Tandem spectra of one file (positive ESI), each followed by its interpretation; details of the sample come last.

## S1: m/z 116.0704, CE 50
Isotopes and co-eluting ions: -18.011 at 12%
70.065|10000[C4H8N+ loss of CH2O2] 72.081|2128[C4H10N+ loss of CO2] 75.970|942
98.071|1011 116.070|3965[precursor]
Call: C5H10NO2+; most likely C5H9NO2 as [M+H]+. No structure assigned. Likely class: Carboxylic acids and derivatives. Retention 419 s.
Chance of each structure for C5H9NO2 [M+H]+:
  Proline, O=C(O)C1CCCN1 (0.26)
  Allylglycine, C=CCC(N)C(=O)O (0.03)
  3-amino-4,4-dimethyloxetan-2-one, CC1(C)OC(=O)C1N (0.03)
  other (0.68)

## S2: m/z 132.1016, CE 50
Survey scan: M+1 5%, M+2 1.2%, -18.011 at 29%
44.050|959[C2H6N+ loss of C4H8O2] 69.070|1058[C5H9+ loss of CH5NO2] 86.096|10000[C5H12N+ loss of CH2O2]
121.049|534 132.102|818[precursor]
Call: Likely Leucine, CC(C)CC(N)C(=O)O or a close isomer (C6H13NO2, [M+H]+). Likely class: Carboxylic acids and derivatives. Retention 420 s.
Chance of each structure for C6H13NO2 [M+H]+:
  Leucine, CC(C)CC(N)C(=O)O (0.82)
  other (0.18)

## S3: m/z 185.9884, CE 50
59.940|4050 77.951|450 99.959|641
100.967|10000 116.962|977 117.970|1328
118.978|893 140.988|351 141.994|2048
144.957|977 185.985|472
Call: Likely inorganic or metal-containing ion. The spectrum may be mixed. Retention 418 s.

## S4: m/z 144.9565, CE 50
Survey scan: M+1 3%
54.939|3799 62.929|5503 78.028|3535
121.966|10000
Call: Likely inorganic or metal-containing ion. Retention 418 s.

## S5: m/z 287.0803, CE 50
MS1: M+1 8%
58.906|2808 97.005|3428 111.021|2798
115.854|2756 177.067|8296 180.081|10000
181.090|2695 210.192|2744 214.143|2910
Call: Ion formula probably C9H21O6P2+. A better scan would help confirm this. Much of the strong signal is not assigned to this ion. Retention 417 s.

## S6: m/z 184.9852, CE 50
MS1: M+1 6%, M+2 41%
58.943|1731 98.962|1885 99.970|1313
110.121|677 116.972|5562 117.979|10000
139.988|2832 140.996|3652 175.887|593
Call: Likely inorganic or metal-containing ion. Retention 419 s.

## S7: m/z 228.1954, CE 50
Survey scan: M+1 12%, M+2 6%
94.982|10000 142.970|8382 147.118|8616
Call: Ion formula probably C13H26NO2+. Retention 417 s.

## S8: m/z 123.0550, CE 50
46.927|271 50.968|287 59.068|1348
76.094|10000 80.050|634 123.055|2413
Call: Ion formula probably C6H7N2O+. Much of the strong signal is not assigned to this ion. The spectrum may be mixed. Retention 417 s.

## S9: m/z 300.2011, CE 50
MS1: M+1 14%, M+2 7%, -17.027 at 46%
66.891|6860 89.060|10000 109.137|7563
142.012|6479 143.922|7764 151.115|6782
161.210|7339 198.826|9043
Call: Ion formula probably C12H30NO7+. This ion alone may not settle the call. Much of the strong signal is not assigned to this ion. Retention 416 s.

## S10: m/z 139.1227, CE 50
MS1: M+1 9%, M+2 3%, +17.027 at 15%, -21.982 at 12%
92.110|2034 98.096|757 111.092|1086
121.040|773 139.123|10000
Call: Ion formula C8H15N2+; adduct and structure open. Retention 418 s.

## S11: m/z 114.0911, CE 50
44.049|10000[C2H6N+ loss of C4H6O] 51.985|1992 72.081|5828[C4H10N+ loss of C2H2O]
114.091|6701[precursor]
Call: C6H12NO+; most likely C6H11NO as [M+H]+. No structure assigned. The spectrum may be mixed. Retention 418 s.
Chance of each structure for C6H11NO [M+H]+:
  1-(2,3-dimethylaziridin-1-yl)ethanone, CC(=O)N1C(C)C1C (0.09)
  N-acetylpyrrolidine, CC(=O)N1CCCC1 (0.05)
  1-(2,2-dimethylaziridin-1-yl)ethanone, CC(=O)N1CC1(C)C (0.05)
  other (0.81)

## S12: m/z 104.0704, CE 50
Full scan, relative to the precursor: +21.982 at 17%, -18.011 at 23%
58.065|10000[C3H8N+ loss of CH2O2] 67.047|5434 87.026|4107
Call: C4H10NO2+; most likely C4H9NO2 as [M+H]+. No structure assigned. Likely class: Carboxylic acids and derivatives. Retention 417 s.
Chance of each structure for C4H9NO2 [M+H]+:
  N-Ethylglycine, CCNCC(=O)O (0.25)
  Dimethylglycine, CN(C)CC(=O)O (0.05)
  Methyl L-alaninate, COC(=O)C(C)N (0.04)
  other (0.66)

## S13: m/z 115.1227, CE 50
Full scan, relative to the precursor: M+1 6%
44.050|764[C2H6N+ loss of C4H9N] 55.054|2583[C4H7+ loss of C2H8N2] 70.065|943[C4H8N+ loss of C2H7N]
72.081|10000[C4H10N+ loss of C2H5N] 115.123|1076[precursor]
Call: C6H15N2+; most likely C6H14N2 as [M+H]+. No structure assigned. Retention 415 s.
Chance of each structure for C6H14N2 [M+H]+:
  2,4,5-trimethylimidazolidine, CC1NC(C)C(C)N1 (0.05)
  2-methyl-1,3-diazepane, CC1NCCCCN1 (0.04)
  N'-ethenylbutane-1,4-diamine, C=CNCCCCN (0.04)
  2-(aziridin-1-yl)-2-methylpropan-1-amine, CC(C)(CN)N1CC1 (0.03)
  other (0.84)

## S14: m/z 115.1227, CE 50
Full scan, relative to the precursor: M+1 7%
53.892|556 55.054|2620[C4H7+ loss of C2H8N2] 70.066|1102[C4H8N+ loss of C2H7N]
72.081|10000[C4H10N+ loss of C2H5N] 80.930|596 115.123|974[precursor]
Call: C6H15N2+; most likely C6H14N2 as [M+H]+. No structure assigned. Retention 420 s.
Chance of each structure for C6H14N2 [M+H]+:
  2,4,5-trimethylimidazolidine, CC1NC(C)C(C)N1 (0.05)
  2-methyl-1,3-diazepane, CC1NCCCCN1 (0.04)
  N'-ethenylbutane-1,4-diamine, C=CNCCCCN (0.04)
  2-(aziridin-1-yl)-2-methylpropan-1-amine, CC(C)(CN)N1CC1 (0.03)
  other (0.84)

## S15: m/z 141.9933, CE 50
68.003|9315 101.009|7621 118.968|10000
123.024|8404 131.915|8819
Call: Likely inorganic or metal-containing ion. A better scan would help confirm this. The spectrum may be mixed. Retention 415 s.

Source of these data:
Instrument: Thermo Orbitrap Exploris 240
This injection: run type: blank
Title: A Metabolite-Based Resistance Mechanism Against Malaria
